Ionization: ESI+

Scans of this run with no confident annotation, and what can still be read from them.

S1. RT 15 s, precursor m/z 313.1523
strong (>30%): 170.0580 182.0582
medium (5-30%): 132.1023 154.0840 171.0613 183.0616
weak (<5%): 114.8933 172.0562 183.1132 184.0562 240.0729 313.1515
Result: Ion C16H22N2NaO3+, likely [M+Na]+ of C16H22N2O3; structure open.
Assigned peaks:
- 132.1023: C6H14NO2+
- 154.0840: C6H13NNaO2+
- 170.0580: C9H9NNaO+
- 182.0582: C10H9NNaO+
- 313.1515: C16H22N2NaO3+ precursor

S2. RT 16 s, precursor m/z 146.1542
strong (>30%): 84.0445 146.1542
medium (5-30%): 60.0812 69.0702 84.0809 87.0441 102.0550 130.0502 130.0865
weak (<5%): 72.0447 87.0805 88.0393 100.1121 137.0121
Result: Ion formula probably C8H20NO+.

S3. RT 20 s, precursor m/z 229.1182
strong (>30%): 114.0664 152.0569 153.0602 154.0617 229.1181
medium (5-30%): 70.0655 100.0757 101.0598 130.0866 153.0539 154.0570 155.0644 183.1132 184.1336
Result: Composition C10H17N2O4+; not identified further. This scan alone may not settle the call.

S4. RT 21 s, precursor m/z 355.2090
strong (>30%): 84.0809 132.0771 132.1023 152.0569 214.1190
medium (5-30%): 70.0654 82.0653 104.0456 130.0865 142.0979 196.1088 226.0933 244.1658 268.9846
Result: By mass alone: 142.0979 C6H12N3O+, 132.1023 C6H14NO2+, 130.0865 C6H12NO2+, 84.0809 C5H10N+, 82.0653 C5H8N+, 70.0654 C4H8N+. Often a marker: 84.0809 (lysine or pipecolate immonium), 70.0654 (proline immonium); isomers are possible. No formula scored well. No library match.

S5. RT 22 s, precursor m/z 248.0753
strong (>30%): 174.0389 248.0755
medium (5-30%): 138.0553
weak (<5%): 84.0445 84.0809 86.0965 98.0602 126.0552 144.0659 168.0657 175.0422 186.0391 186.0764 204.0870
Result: [M+Na]+ of C8H11N5O3; best candidate, uncertain: Acyclovir, Nc1nc(O)c2ncn(COCCO)c2n1.
Chance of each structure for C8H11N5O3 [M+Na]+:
- Acyclovir, Nc1nc(O)c2ncn(COCCO)c2n1 (0.58)
- none of these (0.42)
Assigned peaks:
- 84.0809: C5H10N+
- 126.0552: C6H8NO2+
- 144.0659: C6H10NO3+
- 174.0389: C5H5N5NaO+ (loss of C3H6O2)
- 186.0391: C6H5N5NaO+ (loss of C2H6O2)
- 248.0755: C8H11N5NaO3+ precursor

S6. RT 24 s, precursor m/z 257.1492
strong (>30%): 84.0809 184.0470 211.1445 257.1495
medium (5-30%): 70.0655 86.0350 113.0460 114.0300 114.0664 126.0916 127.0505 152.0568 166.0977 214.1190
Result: Ion formula probably C12H21N2O4+.

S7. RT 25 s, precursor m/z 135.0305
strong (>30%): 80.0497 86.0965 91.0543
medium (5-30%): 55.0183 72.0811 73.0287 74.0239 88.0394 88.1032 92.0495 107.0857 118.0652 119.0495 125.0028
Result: By mass alone: 80.0497 C5H6N+, 74.0239 C2H4NO2+, 73.0287 C3H5O2+, 55.0183 C3H3O+. No formula scored well. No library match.

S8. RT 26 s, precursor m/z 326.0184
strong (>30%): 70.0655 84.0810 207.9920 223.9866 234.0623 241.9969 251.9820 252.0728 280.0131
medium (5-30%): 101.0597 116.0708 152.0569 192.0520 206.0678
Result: Neutral losses: CH2O2 to 280.0131. By mass alone: 116.0708 C5H10NO2+, 101.0597 C5H9O2+, 84.0810 C5H10N+, 70.0655 C4H8N+. Often a marker: 84.0810 (lysine or pipecolate immonium), 70.0655 (proline immonium); isomers are possible. No formula scored well. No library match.

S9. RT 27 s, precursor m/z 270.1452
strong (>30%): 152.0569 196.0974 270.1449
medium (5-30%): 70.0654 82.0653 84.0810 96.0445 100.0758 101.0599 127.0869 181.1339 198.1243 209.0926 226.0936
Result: Ion formula probably C12H20N3O4+.
Assigned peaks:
- 70.0654: C4H8N+
- 82.0653: C5H8N+
- 84.0810: C5H10N+
- 96.0445: C5H6NO+
- 100.0758: C5H10NO+
- 101.0599: C5H9O2+
- 127.0869: C6H11N2O+
- 181.1339: C10H17N2O+ (loss of C2H3NO3)
- 196.0974: C10H14NO3+ (loss of C2H6N2O)
- 198.1243: C9H16N3O2+ (loss of C3H4O2)
- 209.0926: C10H13N2O3+ (loss of C2H7NO)
- 270.1449: C12H20N3O4+ precursor

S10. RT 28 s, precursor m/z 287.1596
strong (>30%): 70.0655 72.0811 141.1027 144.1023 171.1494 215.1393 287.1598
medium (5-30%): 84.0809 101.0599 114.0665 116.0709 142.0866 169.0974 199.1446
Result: Ion formula probably C13H23N2O5+. Class: Carboxylic acids and derivatives.
Assigned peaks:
- 70.0655: C4H8N+
- 72.0811: C4H10N+
- 84.0809: C5H10N+
- 101.0599: C5H9O2+
- 116.0709: C5H10NO2+
- 141.1027: C7H13N2O+
- 142.0866: C7H12NO2+
- 144.1023: C7H14NO2+
- 169.0974: C8H13N2O2+
- 171.1494: C9H19N2O+
- 199.1446: C10H19N2O2+ (loss of C3H4O3)
- 215.1393: C10H19N2O3+ (loss of C3H4O2)
- 287.1598: C13H23N2O5+ precursor

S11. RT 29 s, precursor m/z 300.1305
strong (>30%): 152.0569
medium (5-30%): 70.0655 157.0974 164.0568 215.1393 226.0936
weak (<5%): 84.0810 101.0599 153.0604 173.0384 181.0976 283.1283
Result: Ion formula probably C11H18N5O5+. Class: Imidazopyrimidines.
Chance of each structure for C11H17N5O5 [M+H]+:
- Nc1nc2c(ncn2COCCOC(CO)CO)c(=O)[nH]1 (0.14)
- CC(OC(CO)C(O)CO)n1cnc2c(=O)[nH]c(N)nc21 (0.04)
- none of these (0.82)
Assigned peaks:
- 70.0655: C4H8N+
- 152.0569: C5H6N5O+
- 157.0974: C7H13N2O2+
- 164.0568: C6H6N5O+
- 226.0936: C8H12N5O3+ (loss of C3H6O2)

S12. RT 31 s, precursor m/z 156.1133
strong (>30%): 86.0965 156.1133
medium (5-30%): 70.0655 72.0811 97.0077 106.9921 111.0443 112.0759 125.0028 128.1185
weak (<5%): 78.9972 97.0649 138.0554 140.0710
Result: Ion C7H14N3O+, likely [M+H]+ of C7H13N3O; structure open.
Assigned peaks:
- 70.0655: C4H8N+ (loss of C3H6N2O)
- 72.0811: C4H10N+ (loss of C3H4N2O)
- 86.0965: C5H12N+ (loss of C2H2N2O)
- 97.0649: C6H9O+ (loss of CH5N3)
- 112.0759: C6H10NO+ (loss of CH4N2)
- 128.1185: C6H14N3+ (loss of CO)
- 156.1133: C7H14N3O+ precursor

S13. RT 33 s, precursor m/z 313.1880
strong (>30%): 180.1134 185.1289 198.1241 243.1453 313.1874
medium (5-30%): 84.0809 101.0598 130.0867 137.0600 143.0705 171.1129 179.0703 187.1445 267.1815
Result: Ion formula probably C14H25N4O4+. Class: Carboxylic acids and derivatives.
Assigned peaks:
- 84.0809: C5H10N+
- 101.0598: C5H9O2+
- 130.0867: C6H12NO2+
- 137.0600: C8H9O2+
- 143.0705: C7H11O3+
- 171.1129: C8H15N2O2+
- 179.0703: C10H11O3+
- 180.1134: C9H14N3O+
- 185.1289: C9H17N2O2+
- 187.1445: C9H19N2O2+
- 198.1241: C9H16N3O2+
- 243.1453: C10H19N4O3+ (loss of C4H6O)
- 267.1815: C13H23N4O2+ (loss of CH2O2)
- 313.1874: C14H25N4O4+ precursor

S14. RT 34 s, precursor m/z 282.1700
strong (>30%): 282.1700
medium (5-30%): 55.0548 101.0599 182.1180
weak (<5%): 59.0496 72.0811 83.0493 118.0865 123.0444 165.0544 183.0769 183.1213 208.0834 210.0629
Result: Ion formula probably C15H24NO4+. This scan alone may not settle the call.
Assigned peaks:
- 55.0548: C4H7+
- 59.0496: C3H7O+
- 72.0811: C4H10N+
- 83.0493: C5H7O+
- 101.0599: C5H9O2+
- 118.0865: C5H12NO2+
- 123.0444: C7H7O2+
- 165.0544: C9H9O3+
- 182.1180: C10H16NO2+
- 282.1700: C15H24NO4+ precursor

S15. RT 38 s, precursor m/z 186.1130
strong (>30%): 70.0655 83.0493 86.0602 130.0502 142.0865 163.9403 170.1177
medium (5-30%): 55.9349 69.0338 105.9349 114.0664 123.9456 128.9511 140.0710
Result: Ion C9H16NO3+, likely [M+H]+ of C9H15NO3; structure open.
Assigned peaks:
- 69.0338: C4H5O+
- 70.0655: C4H8N+
- 83.0493: C5H7O+
- 86.0602: C4H8NO+
- 130.0502: C5H8NO3+ (loss of C4H8)
- 140.0710: C7H10NO2+ (loss of C2H6O)
- 142.0865: C7H12NO2+ (loss of C2H4O)

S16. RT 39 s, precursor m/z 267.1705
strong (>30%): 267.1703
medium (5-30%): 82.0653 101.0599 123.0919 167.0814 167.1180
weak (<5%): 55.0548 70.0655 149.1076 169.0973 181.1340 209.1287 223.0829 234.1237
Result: Ion formula probably C14H23N2O3+.
Assigned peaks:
- 55.0548: C4H7+
- 70.0655: C4H8N+
- 82.0653: C5H8N+
- 101.0599: C5H9O2+
- 123.0919: C7H11N2+
- 149.1076: C9H13N2+
- 167.0814: C8H11N2O2+
- 167.1180: C9H15N2O+
- 169.0973: C8H13N2O2+ (loss of C6H10O)
- 181.1340: C10H17N2O+ (loss of C4H6O2)
- 209.1287: C11H17N2O2+ (loss of C3H6O)
- 267.1703: C14H23N2O3+ precursor

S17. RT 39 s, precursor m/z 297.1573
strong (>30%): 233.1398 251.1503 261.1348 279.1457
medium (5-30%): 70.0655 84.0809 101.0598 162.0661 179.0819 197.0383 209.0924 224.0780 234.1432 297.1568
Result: By mass alone: 101.0598 C5H9O2+, 84.0809 C5H10N+, 70.0655 C4H8N+. Often a marker: 70.0655 (proline immonium); isomers are possible. No formula scored well. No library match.

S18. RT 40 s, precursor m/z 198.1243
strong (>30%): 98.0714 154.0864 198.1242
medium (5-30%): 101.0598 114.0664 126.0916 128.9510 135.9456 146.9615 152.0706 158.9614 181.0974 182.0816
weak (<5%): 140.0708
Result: Neutral losses: NH3 to 181.0974. By mass alone: 154.0864 C8H12NO2+, 152.0706 C8H10NO2+, 140.0708 C7H10NO2+, 126.0916 C7H12NO+, 114.0664 C4H8N3O+, 101.0598 C5H9O2+, 98.0714 C4H8N3+. No formula scored well. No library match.

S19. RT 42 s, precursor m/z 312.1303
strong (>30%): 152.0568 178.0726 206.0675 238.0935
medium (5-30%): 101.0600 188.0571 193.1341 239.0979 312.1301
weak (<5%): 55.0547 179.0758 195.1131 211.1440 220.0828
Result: Ion C12H18N5O5+, likely [M+H]+ of C12H17N5O5; structure open. Class: Imidazopyrimidines.
Assigned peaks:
- 55.0547: C4H7+
- 101.0600: C5H9O2+
- 152.0568: C5H6N5O+
- 178.0726: C7H8N5O+
- 193.1341: C11H17N2O+
- 195.1131: C10H15N2O2+
- 206.0675: C8H8N5O2+
- 220.0828: C9H10N5O2+ (loss of C3H8O3)
- 238.0935: C9H12N5O3+ (loss of C3H6O2)
- 312.1301: C12H18N5O5+ precursor

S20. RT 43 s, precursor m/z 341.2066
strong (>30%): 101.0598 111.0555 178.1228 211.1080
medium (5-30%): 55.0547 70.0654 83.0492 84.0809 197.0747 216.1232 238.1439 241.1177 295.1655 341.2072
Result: Ion C17H29N2O5+, likely [M+H]+ of C17H28N2O5; structure open. This scan alone may not settle the call.
Assigned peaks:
- 55.0547: C4H7+
- 70.0654: C4H8N+
- 83.0492: C5H7O+
- 84.0809: C5H10N+
- 101.0598: C5H9O2+
- 111.0555: C5H7N2O+
- 178.1228: C11H16NO+
- 211.1080: C10H15N2O3+
- 216.1232: C10H18NO4+
- 238.1439: C13H20NO3+
- 241.1177: C11H17N2O4+
- 295.1655: C15H23N2O4+ (loss of C2H6O)
- 341.2072: C17H29N2O5+ precursor

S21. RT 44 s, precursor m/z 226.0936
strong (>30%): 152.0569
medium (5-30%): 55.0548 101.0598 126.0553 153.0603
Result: [M+H]+ of C8H11N5O3; best candidate, uncertain: Acyclovir, Nc1nc(O)c2ncn(COCCO)c2n1. Class: Imidazopyrimidines.
Chance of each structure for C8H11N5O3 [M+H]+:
- Acyclovir, Nc1nc(O)c2ncn(COCCO)c2n1 (0.69)
- 2-amino-7-(2-hydroxyethoxymethyl)-1H-purin-6-one, Nc1nc2ncn(COCCO)c2c(=O)[nH]1 (0.10)
- 2-amino-1-(2-hydroxyethoxymethyl)-7H-purin-6-one, Nc1nc2nc[nH]c2c(=O)n1COCCO (0.03)
- none of these (0.18)
Assigned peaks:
- 55.0548: C4H7+
- 101.0598: C5H9O2+
- 126.0553: C6H8NO2+
- 152.0569: C5H6N5O+ (loss of C3H6O2)

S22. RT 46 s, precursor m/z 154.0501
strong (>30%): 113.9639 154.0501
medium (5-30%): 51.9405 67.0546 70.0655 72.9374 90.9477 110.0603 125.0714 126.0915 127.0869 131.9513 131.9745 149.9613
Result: Ion formula probably C7H8NO3+. Some main peaks are unassigned, so the spectrum may be mixed.

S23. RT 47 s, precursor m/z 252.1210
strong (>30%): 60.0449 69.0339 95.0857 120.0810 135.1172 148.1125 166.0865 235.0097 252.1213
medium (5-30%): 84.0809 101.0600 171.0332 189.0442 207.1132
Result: By mass alone: 101.0600 C5H9O2+, 95.0857 C7H11+, 84.0809 C5H10N+, 69.0339 C4H5O+, 60.0449 C2H6NO+. Often a marker: 84.0809 (lysine or pipecolate immonium); isomers are possible. Tentative formulas, best first: C11H19NNaO4+ (58% of fragment height). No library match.

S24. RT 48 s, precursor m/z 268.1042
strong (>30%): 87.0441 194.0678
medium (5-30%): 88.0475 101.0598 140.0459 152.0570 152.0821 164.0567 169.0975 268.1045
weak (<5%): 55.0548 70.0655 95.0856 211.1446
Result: Tentatively 2-[(2-amino-6-oxo-1H-purin-9-yl)methoxy]ethyl acetate, CC(=O)OCCOCn1cnc2c(=O)[nH]c(N)nc21 or a related isomer (C10H13N5O4, [M+H]+). Class: Imidazopyrimidines.
Chance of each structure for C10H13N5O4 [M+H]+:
- 2-[(2-amino-6-oxo-1H-purin-9-yl)methoxy]ethyl acetate, CC(=O)OCCOCn1cnc2c(=O)[nH]c(N)nc21 (0.28)
- C=C(CO)OCOCn1cnc2c(=O)[nH]c(N)nc21 (in silico) (0.04)
- none of these (0.68)
Assigned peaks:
- 55.0548: C4H7+
- 70.0655: C4H8N+
- 87.0441: C4H7O2+
- 95.0856: C7H11+
- 101.0598: C5H9O2+
- 140.0459: C5H6N3O2+
- 152.0570: C5H6N5O+
- 152.0821: C7H10N3O+
- 164.0567: C6H6N5O+
- 169.0975: C8H13N2O2+ (loss of C2HN3O2)
- 194.0678: C7H8N5O2+ (loss of C3H6O2)
- 268.1045: C10H14N5O4+ precursor

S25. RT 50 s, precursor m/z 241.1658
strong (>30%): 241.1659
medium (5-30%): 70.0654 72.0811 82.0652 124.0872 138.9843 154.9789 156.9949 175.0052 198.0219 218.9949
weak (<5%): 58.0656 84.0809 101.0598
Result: Ion formula probably C11H21N4O2+. Another ion of the same compound would help confirm this.
Assigned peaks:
- 58.0656: C3H8N+
- 70.0654: C4H8N+
- 72.0811: C4H10N+
- 82.0652: C5H8N+
- 84.0809: C5H10N+
- 101.0598: C5H9O2+
- 124.0872: C6H10N3+
- 241.1659: C11H21N4O2+ precursor

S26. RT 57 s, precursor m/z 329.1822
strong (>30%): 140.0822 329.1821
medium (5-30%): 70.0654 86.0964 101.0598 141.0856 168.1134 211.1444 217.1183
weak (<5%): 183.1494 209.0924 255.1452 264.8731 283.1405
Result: Ion formula probably C14H25N4O5+.
Assigned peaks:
- 70.0654: C4H8N+
- 86.0964: C5H12N+
- 101.0598: C5H9O2+
- 140.0822: C6H10N3O+
- 168.1134: C8H14N3O+
- 183.1494: C10H19N2O+
- 209.0924: C10H13N2O3+
- 211.1444: C11H19N2O2+
- 217.1183: C9H17N2O4+
- 255.1452: C11H19N4O3+ (loss of C3H6O2)
- 283.1405: C12H19N4O4+ (loss of C2H6O)
- 329.1821: C14H25N4O5+ precursor

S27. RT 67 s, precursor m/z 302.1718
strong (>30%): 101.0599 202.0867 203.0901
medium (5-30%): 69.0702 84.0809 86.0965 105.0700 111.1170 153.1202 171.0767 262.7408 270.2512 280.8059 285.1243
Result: Ion formula probably C16H25NNaO3+. Another ion of the same compound would help confirm this.

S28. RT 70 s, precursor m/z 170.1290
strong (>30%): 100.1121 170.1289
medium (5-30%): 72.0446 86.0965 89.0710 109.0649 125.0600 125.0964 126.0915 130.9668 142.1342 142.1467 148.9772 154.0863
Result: Ion formula probably C8H16N3O+. The call may need more than this one scan.
Chance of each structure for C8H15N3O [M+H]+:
- 2-amino-4-pentyl-1,4-dihydroimidazol-5-one, CCCCCC1N=C(N)NC1=O (0.35)
- 2-amino-4-methyl-4-(2-methylpropyl)-1H-imidazol-5-one, CC(C)CC1(C)N=C(N)NC1=O (0.03)
- none of these (0.62)
Assigned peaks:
- 72.0446: C3H6NO+ (loss of C5H10N2)
- 86.0965: C5H12N+ (loss of C3H4N2O)
- 89.0710: C3H9N2O+ (loss of C5H7N)
- 100.1121: C6H14N+ (loss of C2H2N2O)
- 109.0649: C7H9O+ (loss of CH7N3)
- 126.0915: C7H12NO+ (loss of CH4N2)
- 142.1342: C7H16N3+ (loss of CO)
- 170.1289: C8H16N3O+ precursor

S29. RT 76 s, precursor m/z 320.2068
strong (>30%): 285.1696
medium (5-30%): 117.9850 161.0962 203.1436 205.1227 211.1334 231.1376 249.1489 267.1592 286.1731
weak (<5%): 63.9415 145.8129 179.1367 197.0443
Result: Ion C15H30NO6+, likely [M+NH4]+ of C15H26O6; structure open.
Assigned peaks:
- 161.0962: C11H13O+
- 203.1436: C14H19O+
- 205.1227: C13H17O2+
- 211.1334: C12H19O3+
- 231.1376: C15H19O2+ (loss of H11NO4)
- 249.1489: C15H21O3+ (loss of H9NO3)
- 267.1592: C15H23O4+ (loss of 2 H2O + NH3)
- 285.1696: C15H25O5+ (loss of H2O + NH3)
